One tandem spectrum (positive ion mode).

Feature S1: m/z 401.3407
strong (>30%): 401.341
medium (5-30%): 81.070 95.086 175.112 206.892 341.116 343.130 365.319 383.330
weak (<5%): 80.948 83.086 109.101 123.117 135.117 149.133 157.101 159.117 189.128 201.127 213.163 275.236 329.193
[M+H]+ of C27H44O2; probably 7-Oxocholesterol, CC(C)CCCC(C)C1CCC2C3C(=O)C=C4CC(O)CCC4(C)C3CCC12C or a near isomer. Class: Steroids and steroid derivatives. RT 1414 s.
Annotated peaks: 81.070 C6H9+; 83.086 C6H11+; 95.086 C7H11+; 109.101 C8H13+; 123.117 C9H15+; 135.117 C10H15+; 149.133 C11H17+; 157.101 C12H13+; 159.117 C12H15+; 175.112 C12H15O+; 189.128 C13H17O+; 201.127 C14H17O+; 213.163 C16H21+; 275.236 C19H31O+; 365.319 C27H41+ loss of 2 H2O; 383.330 C27H43O+ loss of H2O; 401.341 precursor
Chance of each structure for C27H44O2 [M+H]+: 7-Oxocholesterol, CC(C)CCCC(C)C1CCC2C3C(=O)C=C4CC(O)CCC4(C)C3CCC12C (0.40); C=C1CC(O)C(O)CC1=CC=C1CCCC2(C)C1CCC2C(C)CCCC(C)C (0.06); CC(C)CCCC(C)C1CCC2C3=C(C(=O)CC21C)C1(C)CCC(O)CC1CC3 (0.05); CC(C)CCCC(C)C1CCC2C3=C(C(=O)CC21C)C1(C)CC(O)CCC1CC3 (0.04); CC(C)CCCC(C)C1CCC2C3CC4OC45CC(O)C=CC5(C)C3CCC12C (in silico) (0.03); something else (0.42)

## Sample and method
Instrument: Q Exactive HF
Study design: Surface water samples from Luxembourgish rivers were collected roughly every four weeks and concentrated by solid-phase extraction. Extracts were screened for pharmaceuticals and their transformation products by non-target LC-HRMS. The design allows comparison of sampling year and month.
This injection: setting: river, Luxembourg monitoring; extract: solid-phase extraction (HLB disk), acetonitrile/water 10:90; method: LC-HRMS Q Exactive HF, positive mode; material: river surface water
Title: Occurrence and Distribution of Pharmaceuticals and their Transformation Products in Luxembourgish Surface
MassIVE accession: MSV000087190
